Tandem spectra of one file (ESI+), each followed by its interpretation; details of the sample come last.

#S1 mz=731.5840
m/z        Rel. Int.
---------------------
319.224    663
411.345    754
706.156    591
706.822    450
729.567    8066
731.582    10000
Candidate ion formulas, none certain: C45H79O7+ (score 0.19, explains 76%). Eluted at 12.5 min.

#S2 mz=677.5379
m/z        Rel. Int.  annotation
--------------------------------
155.066    726        C6H12NaO3+
184.068    480
327.250    626
355.282    565
421.292    580        C23H42NaO5+
449.326    634        C25H46NaO5+
523.476    1180       C33H63O4+
524.481    388
545.459    969
546.461    453
551.508    484        C35H67O4+
573.489    515
675.521    1383
677.538    10000      C39H74NaO7+ precursor
Ion formula probably C39H74NaO7+. Estimated probability 0.80. Eluted at 12.7 min.

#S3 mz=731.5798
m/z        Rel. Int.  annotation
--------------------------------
184.074    302
293.207    351        C16H30NaO3+
321.242    917
411.353    720
453.358    299
475.342    864        C27H48NaO5+
476.343    337
615.500    724        C37H68NaO5+
729.561    1156
731.581    10000      C43H80NaO7+ precursor
Ion formula probably C43H80NaO7+. Likely class: Glycerolipids. Estimated probability 0.66. Eluted at 12.8 min.

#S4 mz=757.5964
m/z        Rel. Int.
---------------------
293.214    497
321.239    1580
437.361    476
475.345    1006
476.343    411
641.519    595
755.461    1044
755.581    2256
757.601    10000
The ion is C45H82NaO7+. A better scan would help confirm this. Eluted at 12.8 min.

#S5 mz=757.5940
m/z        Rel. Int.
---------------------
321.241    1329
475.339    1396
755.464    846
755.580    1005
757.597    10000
Ion formula probably C45H82NaO7+. Eluted at 12.9 min.

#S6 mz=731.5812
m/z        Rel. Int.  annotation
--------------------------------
293.210    257
321.241    1766
322.244    398
411.346    432
412.350    184
447.308    584        C25H44NaO5+
448.310    199
475.341    219        C27H48NaO5+
615.504    197
616.492    174
643.531    197
644.524    163
729.566    1230
731.581    10000      C43H80NaO7+ precursor
Ion formula probably C43H80NaO7+. Eluted at 12.9 min.

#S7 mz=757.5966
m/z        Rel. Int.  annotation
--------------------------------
184.071    207
293.208    319
319.222    572        C18H32NaO3+
320.228    253
321.239    1039       C18H34NaO3+
322.243    319
437.362    391
475.339    401
641.510    319        C39H70NaO5+
755.456    338
755.574    891
757.597    10000      C45H82NaO7+ precursor
Ion formula probably C45H82NaO7+. Eluted at 12.9 min.

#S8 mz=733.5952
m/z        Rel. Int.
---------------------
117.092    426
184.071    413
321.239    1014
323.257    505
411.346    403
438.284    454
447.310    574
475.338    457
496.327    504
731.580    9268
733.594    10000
Candidate ion formulas, none certain: C40H81N2O9+ (score 0.13, explains 79%). Eluted at 13.1 min.

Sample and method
Source given for the study: food metagenome
Mass spectrometer: maXis
Run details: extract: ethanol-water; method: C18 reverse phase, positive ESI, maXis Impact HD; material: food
Title: GFOP - Food - Plate1-26;28
MassIVE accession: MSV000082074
